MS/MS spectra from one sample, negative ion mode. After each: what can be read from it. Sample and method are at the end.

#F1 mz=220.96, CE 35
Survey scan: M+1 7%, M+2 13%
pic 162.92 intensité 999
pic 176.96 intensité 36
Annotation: The ion is C8H5Cl2O3-. The selected precursor is its M+2 isotope peak. Eluted at 44.3 min.

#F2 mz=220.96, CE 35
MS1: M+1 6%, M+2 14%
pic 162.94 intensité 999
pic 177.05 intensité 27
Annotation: Tentative composition C8H5Cl2O3-. The selected precursor is its M+2 isotope peak. Eluted at 44.5 min.

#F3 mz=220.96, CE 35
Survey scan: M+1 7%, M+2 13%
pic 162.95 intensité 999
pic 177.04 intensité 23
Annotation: The ion is C8H5Cl2O3-. The selected precursor is its M+2 isotope peak. Eluted at 44.6 min.

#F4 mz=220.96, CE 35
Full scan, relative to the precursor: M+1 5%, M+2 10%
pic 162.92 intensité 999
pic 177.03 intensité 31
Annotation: The ion is C8H5Cl2O3-. The selected precursor is its M+2 isotope peak. Eluted at 44.4 min.

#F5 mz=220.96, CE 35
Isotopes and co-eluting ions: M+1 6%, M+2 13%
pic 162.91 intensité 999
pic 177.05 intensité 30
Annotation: The ion is C8H5Cl2O3-. The selected precursor is its M+2 isotope peak. Eluted at 44.4 min.

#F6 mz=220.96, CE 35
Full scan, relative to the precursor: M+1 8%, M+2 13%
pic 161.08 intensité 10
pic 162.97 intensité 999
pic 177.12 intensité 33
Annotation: [M-H]- of C8H6Cl2O3; best candidate, uncertain: 2,4-Dichlorophenoxyacetic acid, O=C(O)COc1ccc(Cl)cc1Cl. The selected precursor is its M+2 isotope peak. Confidence 0.65. Eluted at 44.5 min.

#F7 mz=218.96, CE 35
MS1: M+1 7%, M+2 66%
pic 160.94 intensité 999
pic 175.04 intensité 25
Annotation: The ion is C8H5Cl2O3-. A better scan would help confirm this. Eluted at 44.5 min.

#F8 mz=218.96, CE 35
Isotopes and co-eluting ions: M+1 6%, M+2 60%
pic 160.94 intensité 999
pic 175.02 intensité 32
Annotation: The ion is C8H5Cl2O3-. A better scan would help confirm this. Eluted at 44.6 min.

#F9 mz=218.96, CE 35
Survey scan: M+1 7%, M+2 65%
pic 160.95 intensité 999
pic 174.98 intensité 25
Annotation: [M-H]- of C8H6Cl2O3; best candidate, uncertain: 2,4-Dichlorophenoxyacetic acid, O=C(O)COc1ccc(Cl)cc1Cl. Eluted at 44.7 min.

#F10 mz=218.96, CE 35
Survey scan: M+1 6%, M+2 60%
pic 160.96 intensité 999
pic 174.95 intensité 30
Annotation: [M-H]- of C8H6Cl2O3; best candidate, uncertain: 2,4-Dichlorophenoxyacetic acid, O=C(O)COc1ccc(Cl)cc1Cl. Confidence 0.65. Eluted at 44.4 min.
Ranked candidates for C8H6Cl2O3 [M-H]-: 2,4-Dichlorophenoxyacetic acid, O=C(O)COc1ccc(Cl)cc1Cl 0.65; none of these 0.35

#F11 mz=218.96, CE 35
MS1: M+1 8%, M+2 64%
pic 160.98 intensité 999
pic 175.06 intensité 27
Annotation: Tentative composition C8H5Cl2O3-. Eluted at 44.3 min.

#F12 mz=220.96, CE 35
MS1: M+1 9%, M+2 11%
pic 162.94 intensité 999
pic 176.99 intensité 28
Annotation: [M-H]- of C8H6Cl2O3; best candidate, uncertain: 2,4-Dichlorophenoxyacetic acid, O=C(O)COc1ccc(Cl)cc1Cl. The selected precursor is its M+2 isotope peak. Confidence 0.61. Eluted at 44.6 min.

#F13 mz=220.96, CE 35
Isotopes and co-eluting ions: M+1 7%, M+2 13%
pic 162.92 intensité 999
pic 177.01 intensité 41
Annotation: The ion is C8H5Cl2O3-. The selected precursor is its M+2 isotope peak. Eluted at 44.4 min.

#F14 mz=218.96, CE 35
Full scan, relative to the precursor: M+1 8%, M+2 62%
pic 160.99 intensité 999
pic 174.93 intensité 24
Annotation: Tentative composition C8H5Cl2O3-. A better scan would help confirm this. Eluted at 44.6 min.

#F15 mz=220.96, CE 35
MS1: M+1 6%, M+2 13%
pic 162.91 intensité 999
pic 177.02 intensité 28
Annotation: The ion is C8H5Cl2O3-. The selected precursor is its M+2 isotope peak. Eluted at 44.3 min.

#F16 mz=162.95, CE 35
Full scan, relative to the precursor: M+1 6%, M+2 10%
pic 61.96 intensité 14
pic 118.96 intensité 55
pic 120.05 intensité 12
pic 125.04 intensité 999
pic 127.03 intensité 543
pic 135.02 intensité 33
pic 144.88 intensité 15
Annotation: Tentative composition C6H3Cl2O-. The selected precursor is its M+2 isotope peak. Eluted at 44.6 min.

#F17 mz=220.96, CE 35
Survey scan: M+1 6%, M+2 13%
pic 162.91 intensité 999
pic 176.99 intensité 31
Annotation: Tentative composition C8H5Cl2O3-. The selected precursor is its M+2 isotope peak. Eluted at 44.6 min.

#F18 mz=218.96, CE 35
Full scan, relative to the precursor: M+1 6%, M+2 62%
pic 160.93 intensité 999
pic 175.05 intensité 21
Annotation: Tentative composition C8H5Cl2O3-. Eluted at 44.5 min.

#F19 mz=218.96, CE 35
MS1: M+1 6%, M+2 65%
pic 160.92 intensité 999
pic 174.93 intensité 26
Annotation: The ion is C8H5Cl2O3-. A better scan would help confirm this. Eluted at 44.3 min.

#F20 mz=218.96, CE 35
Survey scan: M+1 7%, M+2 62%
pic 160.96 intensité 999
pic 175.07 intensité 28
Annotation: [M-H]- of C8H6Cl2O3; best candidate, uncertain: 2,4-Dichlorophenoxyacetic acid, O=C(O)COc1ccc(Cl)cc1Cl. Eluted at 44.7 min.

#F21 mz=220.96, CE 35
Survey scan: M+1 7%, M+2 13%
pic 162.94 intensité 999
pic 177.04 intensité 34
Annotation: [M-H]- of C8H6Cl2O3; best candidate, uncertain: 2,4-Dichlorophenoxyacetic acid, O=C(O)COc1ccc(Cl)cc1Cl. Likely class: Benzene and substituted derivatives. The selected precursor is its M+2 isotope peak. Confidence 0.68. Eluted at 44.3 min.

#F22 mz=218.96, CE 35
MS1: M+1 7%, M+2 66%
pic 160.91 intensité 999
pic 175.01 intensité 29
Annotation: Tentative composition C8H5Cl2O3-. A better scan would help confirm this. Eluted at 44.4 min.

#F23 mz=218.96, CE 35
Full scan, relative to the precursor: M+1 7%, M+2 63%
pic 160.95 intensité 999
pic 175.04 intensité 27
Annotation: Tentative composition C8H5Cl2O3-. Eluted at 44.7 min.

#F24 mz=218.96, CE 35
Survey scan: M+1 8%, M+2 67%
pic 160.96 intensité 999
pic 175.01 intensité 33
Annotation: [M-H]- of C8H6Cl2O3; best candidate, uncertain: 2,4-Dichlorophenoxyacetic acid, O=C(O)COc1ccc(Cl)cc1Cl. Likely class: Benzene and substituted derivatives. Confidence 0.65. Eluted at 44.4 min.
Ranked candidates for C8H6Cl2O3 [M-H]-: 2,4-Dichlorophenoxyacetic acid, O=C(O)COc1ccc(Cl)cc1Cl 0.65; none of these 0.35

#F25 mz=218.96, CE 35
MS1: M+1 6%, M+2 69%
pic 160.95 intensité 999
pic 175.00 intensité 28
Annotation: [M-H]- of C8H6Cl2O3; best candidate, uncertain: 2,4-Dichlorophenoxyacetic acid, O=C(O)COc1ccc(Cl)cc1Cl. Eluted at 44.3 min.

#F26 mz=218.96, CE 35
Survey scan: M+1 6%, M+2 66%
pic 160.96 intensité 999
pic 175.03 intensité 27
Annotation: The ion is C8H5Cl2O3-. Eluted at 44.6 min.

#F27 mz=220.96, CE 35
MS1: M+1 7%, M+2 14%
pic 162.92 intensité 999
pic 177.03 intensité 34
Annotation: Tentative composition C8H5Cl2O3-. The selected precursor is its M+2 isotope peak. Eluted at 44.7 min.

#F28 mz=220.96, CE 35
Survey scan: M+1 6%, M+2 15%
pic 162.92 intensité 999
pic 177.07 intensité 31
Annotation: Tentative composition C8H5Cl2O3-. The selected precursor is its M+2 isotope peak. Eluted at 44.5 min.

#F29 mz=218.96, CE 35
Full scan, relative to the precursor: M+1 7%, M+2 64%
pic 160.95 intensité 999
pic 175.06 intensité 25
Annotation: The ion is C8H5Cl2O3-. A better scan would help confirm this. Eluted at 44.5 min.

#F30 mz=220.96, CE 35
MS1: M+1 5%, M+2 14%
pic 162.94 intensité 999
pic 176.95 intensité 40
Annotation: The ion is C8H5Cl2O3-. The selected precursor is its M+2 isotope peak. Eluted at 44.7 min.

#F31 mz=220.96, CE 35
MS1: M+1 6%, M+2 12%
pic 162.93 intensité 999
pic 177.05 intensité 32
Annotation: The ion is C8H5Cl2O3-. The selected precursor is its M+2 isotope peak. Eluted at 44.5 min.

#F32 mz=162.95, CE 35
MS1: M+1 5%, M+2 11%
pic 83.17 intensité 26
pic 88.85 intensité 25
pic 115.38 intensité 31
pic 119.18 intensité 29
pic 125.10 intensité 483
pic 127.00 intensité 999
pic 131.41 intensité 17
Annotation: Tentative composition C6H3Cl2O-. The selected precursor is its M+2 isotope peak. Eluted at 44.6 min.

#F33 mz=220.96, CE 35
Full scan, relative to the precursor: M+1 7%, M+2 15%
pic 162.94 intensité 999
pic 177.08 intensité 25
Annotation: Tentative composition C8H5Cl2O3-. The selected precursor is its M+2 isotope peak. Eluted at 44.7 min.

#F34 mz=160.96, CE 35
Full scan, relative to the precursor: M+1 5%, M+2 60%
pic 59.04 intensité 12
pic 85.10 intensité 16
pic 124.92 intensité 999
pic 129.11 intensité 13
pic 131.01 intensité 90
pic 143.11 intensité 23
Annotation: Tentative composition C6H3Cl2O-. A better scan would help confirm this. Eluted at 44.5 min.

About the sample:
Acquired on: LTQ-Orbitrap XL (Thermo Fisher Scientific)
This injection: blank or medium control
Data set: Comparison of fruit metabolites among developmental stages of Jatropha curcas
